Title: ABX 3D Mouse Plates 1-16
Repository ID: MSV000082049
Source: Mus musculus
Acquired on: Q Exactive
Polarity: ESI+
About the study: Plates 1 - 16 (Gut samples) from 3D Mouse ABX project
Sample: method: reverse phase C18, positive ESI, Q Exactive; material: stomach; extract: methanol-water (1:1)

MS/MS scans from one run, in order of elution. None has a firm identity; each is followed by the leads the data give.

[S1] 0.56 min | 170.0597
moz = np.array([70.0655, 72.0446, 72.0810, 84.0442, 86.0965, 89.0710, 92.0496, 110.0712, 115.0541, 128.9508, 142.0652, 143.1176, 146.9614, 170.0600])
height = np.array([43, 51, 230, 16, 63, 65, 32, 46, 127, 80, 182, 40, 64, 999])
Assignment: Composition C11H8NO+; not identified further.

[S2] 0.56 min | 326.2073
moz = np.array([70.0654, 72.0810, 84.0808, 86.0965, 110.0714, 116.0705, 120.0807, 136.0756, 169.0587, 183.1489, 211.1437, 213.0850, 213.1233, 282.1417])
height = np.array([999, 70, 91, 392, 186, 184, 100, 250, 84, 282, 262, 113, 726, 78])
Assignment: Tentatively Ile-Pro-Pro, CCC(C)C(N)C(=O)N1CCCC1C(=O)N1CCCC1C(=O)O or a related isomer (C16H27N3O4, [M+H]+). Likely class: Polypeptides.
Peaks:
- m/z 213.1233 C10H17N2O3+
- m/z 211.1437 C11H19N2O2+
- m/z 183.1489 C10H19N2O+
- m/z 136.0756 C8H10NO+
- m/z 120.0807 C8H10N+
- m/z 116.0705 C5H10NO2+
- m/z 110.0714 C5H8N3+
- m/z 86.0965 C5H12N+
- m/z 84.0808 C5H10N+
- m/z 72.0810 C4H10N+
- m/z 70.0654 C4H8N+
Candidates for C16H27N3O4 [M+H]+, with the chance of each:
- Ile-Pro-Pro, CCC(C)C(N)C(=O)N1CCCC1C(=O)N1CCCC1C(=O)O, p=55%
- Leu-Pro-Pro, CC(C)CC(N)C(=O)N1CCCC1C(=O)N1CCCC1C(=O)O, p=13%
- other, p=32%

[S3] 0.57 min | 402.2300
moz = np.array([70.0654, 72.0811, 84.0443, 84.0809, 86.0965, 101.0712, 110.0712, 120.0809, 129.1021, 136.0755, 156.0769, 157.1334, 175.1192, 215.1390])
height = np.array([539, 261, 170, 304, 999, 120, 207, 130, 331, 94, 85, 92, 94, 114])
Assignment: Small ions: 157.1334 C8H17N2O+, 156.0769 C6H10N3O2+, 136.0755 C8H10NO+, 120.0809 C8H10N+, 110.0712 C5H8N3+, 101.0712 C4H9N2O+, 86.0965 C5H12N+, 84.0809 C5H10N+, 84.0443 C4H6NO+, 72.0811 C4H10N+, 70.0654 C4H8N+. Often a marker: 110.0712 (histidine immonium), 86.0965 (leucine or isoleucine immonium), 84.0809 (lysine or pipecolate immonium); isomers are possible.

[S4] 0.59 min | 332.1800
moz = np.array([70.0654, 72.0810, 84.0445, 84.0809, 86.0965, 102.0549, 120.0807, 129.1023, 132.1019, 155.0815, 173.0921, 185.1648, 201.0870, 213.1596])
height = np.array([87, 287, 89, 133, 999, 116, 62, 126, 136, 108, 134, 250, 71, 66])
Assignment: Tentatively Ala-Glu-Ile, CCC(C)C(NC(=O)C(CCC(=O)O)NC(=O)C(C)N)C(=O)O or a related isomer (C14H25N3O6, [M+H]+).
Peaks:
- m/z 213.1596 C11H21N2O2+
- m/z 201.0870 C8H13N2O4+
- m/z 185.1648 C10H21N2O+
- m/z 173.0921 C7H13N2O3+
- m/z 155.0815 C7H11N2O2+
- m/z 132.1019 C6H14NO2+
- m/z 120.0807 C8H10N+
- m/z 102.0549 C4H8NO2+
- m/z 86.0965 C5H12N+
- m/z 84.0809 C5H10N+
- m/z 84.0445 C4H6NO+
- m/z 72.0810 C4H10N+
- m/z 70.0654 C4H8N+
Candidates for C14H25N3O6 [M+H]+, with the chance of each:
- Glu-Ala-Ile, CCC(C)C(NC(=O)C(C)NC(=O)C(N)CCC(=O)O)C(=O)O, p=6%
- Ala-Glu-Ile, CCC(C)C(NC(=O)C(CCC(=O)O)NC(=O)C(C)N)C(=O)O, p=5%
- other, p=89%

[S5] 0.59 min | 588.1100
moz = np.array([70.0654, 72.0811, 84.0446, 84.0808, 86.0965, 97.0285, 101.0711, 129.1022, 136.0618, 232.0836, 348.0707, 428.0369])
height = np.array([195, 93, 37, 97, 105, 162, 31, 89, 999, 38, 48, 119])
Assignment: Tentatively CCOC1OC(COP(=O)(O)OP(=O)(O)OCC2OC(n3cnc4c(N)ncnc43)C(O)C2O)C(O)C1O or a related isomer (C17H27N5O14P2, [M+H]+). Likely class: Purine nucleotides.
Peaks:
- m/z 136.0618 C5H6N5+
- m/z 97.0285 C5H5O2+
- m/z 86.0965 C5H12N+
- m/z 84.0808 C5H10N+
- m/z 72.0811 C4H10N+
- m/z 70.0654 C4H8N+
Candidates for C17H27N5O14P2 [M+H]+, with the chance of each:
- CCOC1OC(COP(=O)(O)OP(=O)(O)OCC2OC(n3cnc4c(N)ncnc43)C(O)C2O)C(O)C1O, p=66%
- other, p=34%

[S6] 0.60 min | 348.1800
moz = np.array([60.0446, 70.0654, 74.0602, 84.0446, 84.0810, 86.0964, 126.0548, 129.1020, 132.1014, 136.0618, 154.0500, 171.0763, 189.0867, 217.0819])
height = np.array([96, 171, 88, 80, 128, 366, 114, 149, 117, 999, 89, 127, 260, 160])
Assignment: Small ions: 171.0763 C7H11N2O3+, 154.0500 C7H8NO3+, 136.0618 C5H6N5+, 126.0548 C6H8NO2+, 86.0964 C5H12N+, 84.0810 C5H10N+, 84.0446 C4H6NO+, 74.0602 C3H8NO+, 70.0654 C4H8N+, 60.0446 C2H6NO+. Often a marker: 136.0618 (protonated adenine), 86.0964 (leucine or isoleucine immonium), 70.0654 (proline immonium); isomers are possible.

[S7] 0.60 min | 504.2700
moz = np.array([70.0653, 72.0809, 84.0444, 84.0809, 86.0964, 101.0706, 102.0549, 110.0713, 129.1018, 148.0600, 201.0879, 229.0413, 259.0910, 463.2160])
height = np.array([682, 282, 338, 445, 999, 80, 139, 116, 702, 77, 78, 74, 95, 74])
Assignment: Small ions: 110.0713 C5H8N3+, 102.0549 C4H8NO2+, 101.0706 C4H9N2O+, 86.0964 C5H12N+, 84.0809 C5H10N+, 84.0444 C4H6NO+, 72.0809 C4H10N+, 70.0653 C4H8N+. Often a marker: 86.0964 (leucine or isoleucine immonium), 84.0809 (lysine or pipecolate immonium), 84.0444 (glutamate or glutamine fragment); isomers are possible. Tentative formulas, best first: C26H38N3O7+ (score 0.36, explains 84%).

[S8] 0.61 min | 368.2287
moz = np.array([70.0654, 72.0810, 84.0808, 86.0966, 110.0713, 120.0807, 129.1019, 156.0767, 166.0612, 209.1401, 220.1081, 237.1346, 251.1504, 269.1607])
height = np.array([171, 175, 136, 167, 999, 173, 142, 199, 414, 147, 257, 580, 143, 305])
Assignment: Tentatively CC(C)CC(NC(=O)C(Cc1cnc[nH]1)NC(=O)C(N)C(C)C)C(=O)O or a related isomer (C17H29N5O4, [M+H]+). Likely class: Polypeptides.
Peaks:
- m/z 269.1607 C12H21N4O3+
- m/z 251.1504 C12H19N4O2+
- m/z 237.1346 C11H17N4O2+
- m/z 220.1081 C11H14N3O2+
- m/z 209.1401 C10H17N4O+
- m/z 166.0612 C7H8N3O2+
- m/z 156.0767 C6H10N3O2+
- m/z 120.0807 C8H10N+
- m/z 110.0713 C5H8N3+
- m/z 86.0966 C5H12N+
- m/z 84.0808 C5H10N+
- m/z 72.0810 C4H10N+
- m/z 70.0654 C4H8N+
Candidates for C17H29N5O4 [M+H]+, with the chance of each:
- CCC(C)C(NC(=O)C(Cc1cnc[nH]1)NC(=O)C(N)C(C)C)C(=O)O, p=12%
- CC(C)CC(NC(=O)C(Cc1cnc[nH]1)NC(=O)C(N)C(C)C)C(=O)O, p=12%
- other, p=76%

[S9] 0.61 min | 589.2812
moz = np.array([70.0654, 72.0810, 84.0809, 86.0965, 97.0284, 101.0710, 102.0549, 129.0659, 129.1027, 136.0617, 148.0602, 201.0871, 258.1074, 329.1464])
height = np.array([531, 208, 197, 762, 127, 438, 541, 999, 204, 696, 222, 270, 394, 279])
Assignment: Likely formula C24H40N6O11 ([M+H]+, ion C24H41N6O11+).
Peaks:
- m/z 329.1464 C13H21N4O6+
- m/z 258.1074 C8H14N6O4+•
- m/z 201.0871 C8H13N2O4+
- m/z 148.0602 C5H10NO4+
- m/z 136.0617 C5H6N5+
- m/z 129.0659 C5H9N2O2+
- m/z 102.0549 C4H8NO2+
- m/z 101.0710 C4H9N2O+
- m/z 97.0284 C5H5O2+
- m/z 86.0965 C5H12N+
- m/z 84.0809 C5H10N+
- m/z 72.0810 C4H10N+
- m/z 70.0654 C4H8N+

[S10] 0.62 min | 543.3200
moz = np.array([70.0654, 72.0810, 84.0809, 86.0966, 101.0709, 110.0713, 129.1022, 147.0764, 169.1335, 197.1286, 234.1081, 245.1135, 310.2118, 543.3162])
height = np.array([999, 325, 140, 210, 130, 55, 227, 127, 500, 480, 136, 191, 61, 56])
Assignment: Small ions: 169.1335 C9H17N2O+, 147.0764 C5H11N2O3+, 110.0713 C5H8N3+, 101.0709 C4H9N2O+, 86.0966 C5H12N+, 84.0809 C5H10N+, 72.0810 C4H10N+, 70.0654 C4H8N+. Often a marker: 86.0966 (leucine or isoleucine immonium), 70.0654 (proline immonium); isomers are possible. Tentative formulas, best first: C26H47N4O6S+ (score 0.09, explains 97%).

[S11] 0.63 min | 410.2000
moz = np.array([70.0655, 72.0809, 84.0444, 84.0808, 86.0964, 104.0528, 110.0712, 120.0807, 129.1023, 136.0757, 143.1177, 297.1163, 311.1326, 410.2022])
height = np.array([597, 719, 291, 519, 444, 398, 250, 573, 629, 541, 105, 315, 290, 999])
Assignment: Likely formula C16H29N5O6 ([M+Na]+, ion C16H29N5NaO6+). This scan alone may not settle the call.
Peaks:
- m/z 410.2022 C16H29N5NaO6+ (precursor)
- m/z 311.1326 C11H20N4NaO5+
- m/z 297.1163 C10H18N4NaO5+
- m/z 143.1177 C7H15N2O+
- m/z 136.0757 C8H10NO+
- m/z 120.0807 C8H10N+
- m/z 110.0712 C5H8N3+
- m/z 86.0964 C5H12N+
- m/z 84.0808 C5H10N+
- m/z 84.0444 C4H6NO+
- m/z 72.0809 C4H10N+
- m/z 70.0655 C4H8N+

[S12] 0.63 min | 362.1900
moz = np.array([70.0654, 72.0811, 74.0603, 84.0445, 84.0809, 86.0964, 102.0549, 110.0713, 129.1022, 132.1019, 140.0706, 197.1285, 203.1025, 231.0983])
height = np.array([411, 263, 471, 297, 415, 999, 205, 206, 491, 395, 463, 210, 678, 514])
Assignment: Tentatively Thr-Glu-Ile, CCC(C)C(NC(=O)C(CCC(=O)O)NC(=O)C(N)C(C)O)C(=O)O or a related isomer (C15H27N3O7, [M+H]+). Likely class: Polypeptides.
Peaks:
- m/z 231.0983 C9H15N2O5+
- m/z 203.1025 C8H15N2O4+
- m/z 197.1285 C10H17N2O2+
- m/z 140.0706 C7H10NO2+
- m/z 132.1019 C6H14NO2+
- m/z 110.0713 C5H8N3+
- m/z 102.0549 C4H8NO2+
- m/z 86.0964 C5H12N+
- m/z 84.0809 C5H10N+
- m/z 84.0445 C4H6NO+
- m/z 74.0603 C3H8NO+
- m/z 72.0811 C4H10N+
- m/z 70.0654 C4H8N+
Candidates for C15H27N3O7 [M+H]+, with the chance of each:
- Thr-Glu-Leu, CC(C)CC(NC(=O)C(CCC(=O)O)NC(=O)C(N)C(C)O)C(=O)O, p=25%
- Thr-Glu-Ile, CCC(C)C(NC(=O)C(CCC(=O)O)NC(=O)C(N)C(C)O)C(=O)O, p=9%
- other, p=66%

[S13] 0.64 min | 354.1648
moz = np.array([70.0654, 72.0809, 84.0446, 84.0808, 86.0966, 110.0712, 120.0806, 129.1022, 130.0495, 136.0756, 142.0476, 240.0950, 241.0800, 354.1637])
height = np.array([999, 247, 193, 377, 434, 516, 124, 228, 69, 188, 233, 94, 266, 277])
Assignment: Ion formula probably C16H24N3O6+. Possibly formed in the source.
Peaks:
- m/z 354.1637 C16H24N3O6+ (precursor)
- m/z 136.0756 C8H10NO+
- m/z 130.0495 C5H8NO3+
- m/z 120.0806 C8H10N+
- m/z 110.0712 C5H8N3+
- m/z 86.0966 C5H12N+
- m/z 84.0808 C5H10N+
- m/z 84.0446 C4H6NO+
- m/z 72.0809 C4H10N+
- m/z 70.0654 C4H8N+

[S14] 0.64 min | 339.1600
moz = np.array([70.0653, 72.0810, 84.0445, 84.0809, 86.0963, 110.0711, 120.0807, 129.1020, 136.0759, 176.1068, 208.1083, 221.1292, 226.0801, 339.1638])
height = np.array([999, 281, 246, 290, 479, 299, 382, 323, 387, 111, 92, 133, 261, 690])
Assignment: Small ions: 136.0759 C8H10NO+, 120.0807 C8H10N+, 110.0711 C5H8N3+, 86.0963 C5H12N+, 84.0809 C5H10N+, 84.0445 C4H6NO+, 72.0810 C4H10N+, 70.0653 C4H8N+. Often a marker: 136.0759 (tyrosine immonium), 120.0807 (phenylalanine immonium), 110.0711 (histidine immonium); isomers are possible.

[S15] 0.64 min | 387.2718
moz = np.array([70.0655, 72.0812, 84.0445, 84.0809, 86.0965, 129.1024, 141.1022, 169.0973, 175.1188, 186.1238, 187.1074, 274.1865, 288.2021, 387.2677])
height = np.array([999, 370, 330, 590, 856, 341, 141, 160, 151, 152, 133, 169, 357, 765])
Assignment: Small ions: 169.0973 C8H13N2O2+, 141.1022 C7H13N2O+, 86.0965 C5H12N+, 84.0809 C5H10N+, 84.0445 C4H6NO+, 72.0812 C4H10N+, 70.0655 C4H8N+. Often a marker: 86.0965 (leucine or isoleucine immonium), 84.0809 (lysine or pipecolate immonium), 84.0445 (glutamate or glutamine fragment); isomers are possible. Tentative formulas, best first: C17H35N6O4+ (score 0.08, explains 100%). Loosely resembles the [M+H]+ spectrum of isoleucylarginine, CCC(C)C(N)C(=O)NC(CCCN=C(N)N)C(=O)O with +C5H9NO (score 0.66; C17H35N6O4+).

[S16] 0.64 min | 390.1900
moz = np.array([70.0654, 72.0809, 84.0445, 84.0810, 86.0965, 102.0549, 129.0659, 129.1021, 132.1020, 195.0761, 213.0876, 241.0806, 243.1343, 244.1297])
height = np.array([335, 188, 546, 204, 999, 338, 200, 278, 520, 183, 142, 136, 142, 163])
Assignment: Small ions: 132.1020 C6H14NO2+, 129.0659 C5H9N2O2+, 102.0549 C4H8NO2+, 86.0965 C5H12N+, 84.0810 C5H10N+, 84.0445 C4H6NO+, 72.0809 C4H10N+, 70.0654 C4H8N+. Often a marker: 86.0965 (leucine or isoleucine immonium), 84.0810 (lysine or pipecolate immonium), 84.0445 (glutamate or glutamine fragment); isomers are possible.

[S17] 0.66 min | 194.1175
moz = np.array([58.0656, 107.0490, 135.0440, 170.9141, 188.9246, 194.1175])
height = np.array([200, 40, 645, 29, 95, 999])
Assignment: [M]+ of C11H16NO2; best candidate, uncertain: (4-carboxyphenyl)methyl-trimethylazanium, C[N+](C)(C)Cc1ccc(C(=O)O)cc1.
Peaks:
- m/z 194.1175 C11H16NO2+ (precursor)
- m/z 135.0440 C8H7O2+
- m/z 107.0490 C7H7O+
- m/z 58.0656 C3H8N+
Candidates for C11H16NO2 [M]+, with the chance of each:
- (4-carboxyphenyl)methyl-trimethylazanium, C[N+](C)(C)Cc1ccc(C(=O)O)cc1, p=57%
- (3-carboxyphenyl)methyl-trimethylazanium, C[N+](C)(C)Cc1cccc(C(=O)O)c1, p=6%
- other, p=37%

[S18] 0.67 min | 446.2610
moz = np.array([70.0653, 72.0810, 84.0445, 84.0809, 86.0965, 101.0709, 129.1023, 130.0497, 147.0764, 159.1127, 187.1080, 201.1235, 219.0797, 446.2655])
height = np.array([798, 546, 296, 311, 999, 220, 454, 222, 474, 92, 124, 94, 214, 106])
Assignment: Likely formula C19H35N5O7 ([M+H]+, ion C19H36N5O7+). This scan alone may not settle the call.
Peaks:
- m/z 446.2655 C19H36N5O7+ (precursor)
- m/z 219.0797 C16H11O+
- m/z 201.1235 C9H17N2O3+
- m/z 187.1080 C8H15N2O3+
- m/z 159.1127 C7H15N2O2+
- m/z 147.0764 C5H11N2O3+
- m/z 130.0497 C5H8NO3+
- m/z 101.0709 C4H9N2O+
- m/z 86.0965 C5H12N+
- m/z 84.0809 C5H10N+
- m/z 84.0445 C4H6NO+
- m/z 72.0810 C4H10N+
- m/z 70.0653 C4H8N+

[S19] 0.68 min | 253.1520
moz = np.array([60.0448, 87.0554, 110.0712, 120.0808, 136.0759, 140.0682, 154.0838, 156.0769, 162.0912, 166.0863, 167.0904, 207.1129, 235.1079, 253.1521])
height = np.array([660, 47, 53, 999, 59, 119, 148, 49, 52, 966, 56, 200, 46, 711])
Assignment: Likely formula C11H22N2O3 ([M+Na]+, ion C11H22N2NaO3+).
Peaks:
- m/z 253.1521 C11H22N2NaO3+ (precursor)
- m/z 166.0863 C9H12NO2+
- m/z 162.0912 C10H12NO+
- m/z 154.0838 C6H13NNaO2+
- m/z 140.0682 C5H11NNaO2+
- m/z 136.0759 C8H10NO+
- m/z 120.0808 C8H10N+
- m/z 87.0554 C3H7N2O+
- m/z 60.0448 C2H6NO+

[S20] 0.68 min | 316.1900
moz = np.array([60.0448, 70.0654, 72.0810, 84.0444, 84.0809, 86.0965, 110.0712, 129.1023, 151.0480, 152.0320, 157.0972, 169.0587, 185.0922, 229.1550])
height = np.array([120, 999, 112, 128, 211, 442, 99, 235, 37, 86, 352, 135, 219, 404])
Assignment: Ion formula probably C19H26NO3+. This spectrum alone may not be enough to confirm it.
Peaks:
- m/z 86.0965 C5H12N+
- m/z 84.0809 C5H10N+
- m/z 84.0444 C4H6NO+
- m/z 72.0810 C4H10N+
- m/z 70.0654 C4H8N+
- m/z 60.0448 C2H6NO+
Candidates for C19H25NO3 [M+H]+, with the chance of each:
- O=C(C=CC=CCCCCc1ccc(O)c(O)c1)N1CCCC1 (in silico), p=12%
- other, p=88%

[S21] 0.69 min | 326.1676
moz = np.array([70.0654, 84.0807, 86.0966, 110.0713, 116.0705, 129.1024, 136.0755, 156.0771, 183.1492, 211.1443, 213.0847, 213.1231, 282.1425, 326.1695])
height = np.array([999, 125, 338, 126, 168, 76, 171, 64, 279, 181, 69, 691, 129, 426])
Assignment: Likely formula C13H25N3O5 ([M+Na]+, ion C13H25N3NaO5+).
Peaks:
- m/z 326.1695 C13H25N3NaO5+ (precursor)
- m/z 282.1425 C11H21N3NaO4+
- m/z 213.1231 C10H17N2O3+
- m/z 213.0847 C7H14N2NaO4+
- m/z 211.1443 C11H19N2O2+
- m/z 183.1492 C10H19N2O+
- m/z 156.0771 C6H10N3O2+
- m/z 136.0755 C8H10NO+
- m/z 116.0705 C5H10NO2+
- m/z 110.0713 C5H8N3+
- m/z 86.0966 C5H12N+
- m/z 84.0807 C5H10N+
- m/z 70.0654 C4H8N+

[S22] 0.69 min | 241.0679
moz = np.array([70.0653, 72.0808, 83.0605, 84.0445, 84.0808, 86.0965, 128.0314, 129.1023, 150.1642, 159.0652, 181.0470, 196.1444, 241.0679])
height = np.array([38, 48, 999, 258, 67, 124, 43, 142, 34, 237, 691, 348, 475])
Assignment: Losses from the precursor: C2H4O2 to 181.0470. Small ions: 159.0652 C7H11O4+, 84.0445 C4H6NO+, 83.0605 C4H7N2+. Often a marker: 84.0445 (glutamate or glutamine fragment); isomers are possible.

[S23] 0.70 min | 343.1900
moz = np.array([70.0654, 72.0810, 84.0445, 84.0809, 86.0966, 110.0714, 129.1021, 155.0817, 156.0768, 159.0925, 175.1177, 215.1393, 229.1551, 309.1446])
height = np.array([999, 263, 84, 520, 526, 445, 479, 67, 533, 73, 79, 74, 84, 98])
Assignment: Small ions: 156.0768 C6H10N3O2+, 155.0817 C7H11N2O2+, 110.0714 C5H8N3+, 86.0966 C5H12N+, 84.0809 C5H10N+, 84.0445 C4H6NO+, 72.0810 C4H10N+, 70.0654 C4H8N+. Often a marker: 110.0714 (histidine immonium), 86.0966 (leucine or isoleucine immonium), 84.0809 (lysine or pipecolate immonium); isomers are possible.

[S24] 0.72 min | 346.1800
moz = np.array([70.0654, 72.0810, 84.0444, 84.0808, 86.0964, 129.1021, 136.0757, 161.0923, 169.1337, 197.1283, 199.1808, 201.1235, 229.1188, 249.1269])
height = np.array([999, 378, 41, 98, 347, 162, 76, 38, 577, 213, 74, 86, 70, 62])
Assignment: Likely Pro-Val-Met, CSCCC(NC(=O)C(NC(=O)C1CCCN1)C(C)C)C(=O)O or a close isomer (C15H27N3O4S, [M+H]+).
Peaks:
- m/z 249.1269 C10H21N2O3S+
- m/z 229.1188 C10H17N2O4+
- m/z 201.1235 C9H17N2O3+
- m/z 199.1808 C11H23N2O+
- m/z 197.1283 C10H17N2O2+
- m/z 169.1337 C9H17N2O+
- m/z 136.0757 C8H10NO+
- m/z 86.0964 C5H12N+
- m/z 84.0808 C5H10N+
- m/z 84.0444 C4H6NO+
- m/z 72.0810 C4H10N+
- m/z 70.0654 C4H8N+
Candidates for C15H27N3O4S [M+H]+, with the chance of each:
- Pro-Val-Met, CSCCC(NC(=O)C(NC(=O)C1CCCN1)C(C)C)C(=O)O, p=71%
- other, p=29%

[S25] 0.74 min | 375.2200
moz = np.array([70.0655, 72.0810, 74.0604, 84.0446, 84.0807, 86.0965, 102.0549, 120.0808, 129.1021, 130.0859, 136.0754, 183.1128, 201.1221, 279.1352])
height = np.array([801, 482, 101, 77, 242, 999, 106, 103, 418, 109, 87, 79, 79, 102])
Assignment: Small ions: 136.0754 C8H10NO+, 130.0859 C6H12NO2+, 120.0808 C8H10N+, 102.0549 C4H8NO2+, 86.0965 C5H12N+, 84.0807 C5H10N+, 84.0446 C4H6NO+, 74.0604 C3H8NO+, 72.0810 C4H10N+, 70.0655 C4H8N+. Often a marker: 86.0965 (leucine or isoleucine immonium), 84.0807 (lysine or pipecolate immonium), 70.0655 (proline immonium); isomers are possible.

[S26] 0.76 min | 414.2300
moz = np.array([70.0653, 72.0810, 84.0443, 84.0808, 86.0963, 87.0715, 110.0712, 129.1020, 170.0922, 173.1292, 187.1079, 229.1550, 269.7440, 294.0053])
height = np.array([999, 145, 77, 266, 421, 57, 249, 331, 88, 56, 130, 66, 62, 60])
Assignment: Small ions: 170.0922 C7H12N3O2+, 110.0712 C5H8N3+, 86.0963 C5H12N+, 84.0808 C5H10N+, 84.0443 C4H6NO+, 72.0810 C4H10N+, 70.0653 C4H8N+. Often a marker: 110.0712 (histidine immonium), 86.0963 (leucine or isoleucine immonium), 84.0808 (lysine or pipecolate immonium); isomers are possible. Tentative formulas, best first: C13H32N7O8+ (score 0.12, explains 80%).

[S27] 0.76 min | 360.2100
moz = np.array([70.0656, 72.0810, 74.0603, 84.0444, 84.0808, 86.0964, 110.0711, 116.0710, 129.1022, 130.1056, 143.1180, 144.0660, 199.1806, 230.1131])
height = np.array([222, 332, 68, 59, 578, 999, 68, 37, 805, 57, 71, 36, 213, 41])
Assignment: Tentative formulas, best first: C20H30N3OS+ (score 0.67, explains 83%). If right, neutral C20H29N3OS, [M+H]+. Assuming C20H30N3OS+: peaks explained: 199.1806 C11H23N2O+, 143.1180 C7H15N2O+, 110.0711 C5H8N3+, 86.0964 C5H12N+, 84.0808 C5H10N+, 84.0444 C4H6NO+, 74.0603 C3H8NO+, 72.0810 C4H10N+, 70.0656 C4H8N+.

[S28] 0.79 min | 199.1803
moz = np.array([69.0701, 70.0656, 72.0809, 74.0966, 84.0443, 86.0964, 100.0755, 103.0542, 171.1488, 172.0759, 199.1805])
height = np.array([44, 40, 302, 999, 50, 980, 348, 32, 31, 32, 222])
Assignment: Composition C11H23N2O+; not identified further. This scan alone may not settle the call.
Peaks:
- m/z 199.1805 C11H23N2O+ (precursor)
- m/z 100.0755 C5H10NO+
- m/z 86.0964 C5H12N+
- m/z 84.0443 C4H6NO+
- m/z 74.0966 C4H12N+
- m/z 72.0809 C4H10N+
- m/z 69.0701 C5H9+

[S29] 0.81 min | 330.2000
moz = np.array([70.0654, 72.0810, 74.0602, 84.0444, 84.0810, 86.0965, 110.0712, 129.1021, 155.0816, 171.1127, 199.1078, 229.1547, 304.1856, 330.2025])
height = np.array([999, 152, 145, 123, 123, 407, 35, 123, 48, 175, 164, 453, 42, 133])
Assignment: Likely formula C15H27N3O5 ([M+H]+, ion C15H28N3O5+).
Peaks:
- m/z 330.2025 C15H28N3O5+ (precursor)
- m/z 229.1547 C11H21N2O3+
- m/z 199.1078 C9H15N2O3+
- m/z 171.1127 C8H15N2O2+
- m/z 155.0816 C7H11N2O2+
- m/z 86.0965 C5H12N+
- m/z 84.0810 C5H10N+
- m/z 84.0444 C4H6NO+
- m/z 74.0602 C3H8NO+
- m/z 72.0810 C4H10N+
- m/z 70.0654 C4H8N+
